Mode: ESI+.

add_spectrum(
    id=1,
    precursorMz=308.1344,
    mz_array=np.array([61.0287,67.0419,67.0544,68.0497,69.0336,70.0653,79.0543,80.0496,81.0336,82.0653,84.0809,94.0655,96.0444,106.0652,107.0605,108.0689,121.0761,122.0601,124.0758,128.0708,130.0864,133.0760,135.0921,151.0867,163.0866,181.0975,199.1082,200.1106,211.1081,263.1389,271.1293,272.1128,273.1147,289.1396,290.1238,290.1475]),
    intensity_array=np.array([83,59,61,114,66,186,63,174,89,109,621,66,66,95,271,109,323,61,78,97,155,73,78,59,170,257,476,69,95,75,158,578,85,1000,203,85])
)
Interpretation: Losses from the precursor: H2O to 290.1238, 2 H2O to 272.1128. By mass alone: 151.0867 C8H11N2O+, 135.0921 C8H11N2+, 133.0760 C8H9N2+, 130.0864 C6H12NO2+, 128.0708 C6H10NO2+, 124.0758 C7H10NO+, 121.0761 C7H9N2+, 107.0605 C6H7N2+, 106.0652 C7H8N+, 96.0444 C5H6NO+, 94.0655 C6H8N+, 84.0809 C5H10N+, 82.0653 C5H8N+, 81.0336 C5H5O+, 80.0496 C5H6N+, 79.0543 C6H7+, 70.0653 C4H8N+, 69.0336 C4H5O+, 68.0497 C4H6N+, 67.0544 C5H7+, 61.0287 C2H5O2+. Possible markers: 84.0809 (lysine or pipecolate immonium), 70.0653 (proline immonium). Elutes at 853 s. CE 53.

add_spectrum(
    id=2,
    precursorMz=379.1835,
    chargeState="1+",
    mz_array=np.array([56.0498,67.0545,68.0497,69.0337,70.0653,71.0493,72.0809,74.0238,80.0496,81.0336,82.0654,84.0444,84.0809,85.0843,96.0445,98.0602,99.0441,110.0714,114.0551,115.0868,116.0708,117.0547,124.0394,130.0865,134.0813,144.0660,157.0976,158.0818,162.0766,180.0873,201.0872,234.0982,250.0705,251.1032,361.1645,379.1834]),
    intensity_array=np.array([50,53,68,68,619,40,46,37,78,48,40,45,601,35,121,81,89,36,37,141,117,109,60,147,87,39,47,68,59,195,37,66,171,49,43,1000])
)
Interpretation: Tentative formulas, best first: C14H27N4O8+ (score 0.36, explains 100%). By mass alone: 162.0766 C6H12NO4+, 158.0818 C7H12NO3+, 157.0976 C7H13N2O2+, 144.0660 C6H10NO3+, 134.0813 C5H12NO3+, 130.0865 C6H12NO2+, 124.0394 C6H6NO2+, 117.0547 C5H9O3+, 116.0708 C5H10NO2+, 115.0868 C5H11N2O+, 114.0551 C5H8NO2+, 110.0714 C5H8N3+, 99.0441 C5H7O2+, 98.0602 C5H8NO+, 96.0445 C5H6NO+, 84.0809 C5H10N+, 84.0444 C4H6NO+, 82.0654 C5H8N+, 81.0336 C5H5O+, 80.0496 C5H6N+, 74.0238 C2H4NO2+, 72.0809 C4H10N+, 71.0493 C4H7O+, 70.0653 C4H8N+, 69.0337 C4H5O+, 68.0497 C4H6N+, 67.0545 C5H7+, 56.0498 C3H6N+. Possible markers: 84.0809 (lysine or pipecolate immonium), 70.0653 (proline immonium). Elutes at 854 s. CE 53.

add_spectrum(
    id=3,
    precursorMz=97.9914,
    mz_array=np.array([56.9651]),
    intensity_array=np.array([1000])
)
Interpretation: Reads as inorganic or metal-containing ion. Elutes at 855 s. CE 53.

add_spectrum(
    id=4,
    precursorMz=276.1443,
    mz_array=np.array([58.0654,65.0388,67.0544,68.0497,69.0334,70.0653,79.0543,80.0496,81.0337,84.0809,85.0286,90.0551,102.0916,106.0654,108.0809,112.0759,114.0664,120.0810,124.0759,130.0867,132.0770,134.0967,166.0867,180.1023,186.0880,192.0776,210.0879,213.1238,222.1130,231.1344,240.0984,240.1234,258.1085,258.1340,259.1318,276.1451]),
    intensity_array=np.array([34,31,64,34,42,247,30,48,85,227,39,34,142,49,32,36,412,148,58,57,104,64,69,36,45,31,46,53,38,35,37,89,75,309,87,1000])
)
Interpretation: Ion formula probably C12H22NO6+. The spectrum may be mixed. Elutes at 856 s. CE 53.
Peaks:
  276.1451 C12H22NO6+ (precursor)
  258.1340 C12H20NO5+
  240.1234 C12H18NO4+
  222.1130 C12H16NO3+
  180.1023 C10H14NO2+
  166.0867 C9H12NO2+
  134.0967 C9H12N+
  130.0867 C6H12NO2+
  124.0759 C7H10NO+
  120.0810 C8H10N+
  112.0759 C6H10NO+
  108.0809 C7H10N+
  106.0654 C7H8N+
  102.0916 C5H12NO+
  90.0551 C3H8NO2+
  85.0286 C4H5O2+
  84.0809 C5H10N+
  81.0337 C5H5O+
  80.0496 C5H6N+
  79.0543 C6H7+
  70.0653 C4H8N+
  69.0334 C4H5O+
  68.0497 C4H6N+
  67.0544 C5H7+
  65.0388 C5H5+
  58.0654 C3H8N+

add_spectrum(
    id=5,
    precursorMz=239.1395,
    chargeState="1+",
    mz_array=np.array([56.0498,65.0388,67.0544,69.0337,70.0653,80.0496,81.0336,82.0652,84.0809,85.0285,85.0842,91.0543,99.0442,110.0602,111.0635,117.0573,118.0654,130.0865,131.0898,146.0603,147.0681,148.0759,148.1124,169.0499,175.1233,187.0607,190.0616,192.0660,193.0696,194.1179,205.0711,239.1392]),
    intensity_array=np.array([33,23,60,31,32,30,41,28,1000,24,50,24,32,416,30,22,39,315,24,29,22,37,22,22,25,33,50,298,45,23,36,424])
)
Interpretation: C12H19N2O3+; most likely C12H18N2O3 as [M+H]+. No structure assigned. Elutes at 856 s. CE 53.
Chance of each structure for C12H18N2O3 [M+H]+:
  8% 2-amino-6-(2-methyl-4-oxopyridin-1-yl)hexanoic acid, Cc1cc(=O)ccn1CCCCC(N)C(=O)O
  3% NC(CCCCNc1ccc(O)cc1)C(=O)O (in silico)
  89% not listed
Peaks:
  239.1392 C12H19N2O3+ (precursor)
  130.0865 C6H12NO2+
  110.0602 C6H8NO+
  84.0809 C5H10N+
  81.0336 C5H5O+
  67.0544 C5H7+

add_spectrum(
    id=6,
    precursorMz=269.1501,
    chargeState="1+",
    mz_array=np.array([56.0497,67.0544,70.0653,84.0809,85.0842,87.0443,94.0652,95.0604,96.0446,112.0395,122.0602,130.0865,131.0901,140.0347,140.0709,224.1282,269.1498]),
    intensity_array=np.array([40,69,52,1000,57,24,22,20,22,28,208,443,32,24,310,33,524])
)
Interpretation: C13H21N2O4+; most likely C13H20N2O4 as [M+H]+. No structure assigned. Class: Carboxylic acids and derivatives. Elutes at 856 s. CE 53.
Peaks:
  269.1498 C13H21N2O4+ (precursor)
  140.0709 C7H10NO2+
  130.0865 C6H12NO2+
  122.0602 C7H8NO+
  84.0809 C5H10N+
  70.0653 C4H8N+
  67.0544 C5H7+

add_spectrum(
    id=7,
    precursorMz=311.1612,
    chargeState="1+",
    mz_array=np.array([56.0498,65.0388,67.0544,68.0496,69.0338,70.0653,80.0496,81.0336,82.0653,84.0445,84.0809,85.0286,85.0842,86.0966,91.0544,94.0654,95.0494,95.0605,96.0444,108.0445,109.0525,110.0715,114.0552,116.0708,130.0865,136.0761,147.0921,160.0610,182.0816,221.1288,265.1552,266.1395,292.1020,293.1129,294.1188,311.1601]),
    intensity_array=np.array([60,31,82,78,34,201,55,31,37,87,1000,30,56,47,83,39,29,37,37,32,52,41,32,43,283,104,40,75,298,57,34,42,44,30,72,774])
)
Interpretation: Ion formula probably C15H23N2O5+. The call may need more than this one scan. Elutes at 857 s. CE 53.
Peaks:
  311.1601 C15H23N2O5+ (precursor)
  266.1395 C14H20NO4+
  221.1288 C12H17N2O2+
  182.0816 C9H12NO3+
  160.0610 C6H10NO4+
  136.0761 C8H10NO+
  130.0865 C6H12NO2+
  116.0708 C5H10NO2+
  91.0544 C7H7+
  86.0966 C5H12N+
  84.0809 C5H10N+
  84.0445 C4H6NO+
  80.0496 C5H6N+
  70.0653 C4H8N+
  68.0496 C4H6N+
  67.0544 C5H7+
  56.0498 C3H6N+

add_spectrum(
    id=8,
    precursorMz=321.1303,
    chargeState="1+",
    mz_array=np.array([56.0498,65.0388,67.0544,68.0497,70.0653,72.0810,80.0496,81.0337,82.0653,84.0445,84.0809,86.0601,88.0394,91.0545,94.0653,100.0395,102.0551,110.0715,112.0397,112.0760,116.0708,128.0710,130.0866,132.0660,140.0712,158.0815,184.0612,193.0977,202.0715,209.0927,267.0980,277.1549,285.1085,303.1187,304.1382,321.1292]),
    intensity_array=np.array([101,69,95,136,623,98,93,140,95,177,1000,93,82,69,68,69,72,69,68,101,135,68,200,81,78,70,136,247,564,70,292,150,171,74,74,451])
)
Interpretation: Losses from the precursor: 2 H2O to 285.1085, 3 H2O to 267.0980. By mass alone: 158.0815 C7H12NO3+, 140.0712 C7H10NO2+, 132.0660 C5H10NO3+, 130.0866 C6H12NO2+, 128.0710 C6H10NO2+, 116.0708 C5H10NO2+, 112.0760 C6H10NO+, 112.0397 C5H6NO2+, 110.0715 C5H8N3+, 102.0551 C4H8NO2+, 100.0395 C4H6NO2+, 94.0653 C6H8N+, 91.0545 C7H7+, 88.0394 C3H6NO2+, 86.0601 C4H8NO+, 84.0809 C5H10N+, 84.0445 C4H6NO+, 82.0653 C5H8N+, 81.0337 C5H5O+, 80.0496 C5H6N+, 72.0810 C4H10N+, 70.0653 C4H8N+, 68.0497 C4H6N+, 67.0544 C5H7+, 65.0388 C5H5+, 56.0498 C3H6N+. Possible markers: 84.0809 (lysine or pipecolate immonium), 84.0445 (glutamate or glutamine fragment), 70.0653 (proline immonium). Elutes at 857 s. CE 53.

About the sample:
Organism listed for the study: Mus musculus
MS platform: Thermo Q Exactive Orbitrap
Study design: Germ-free NOD mice were colonized with stool microbiota from human trial participants who did or did not respond to short-chain fatty acid biotherapy. Stool metabolomes of the pups were compared between mice receiving responder and non-responder microbiota.
Run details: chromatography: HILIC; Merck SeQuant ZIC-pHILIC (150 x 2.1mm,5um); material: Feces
Title: Human to mouse microbiota transfer model demonstrates disease-modifying effects of the short-chain fatty acid biotherapy modified microbiota
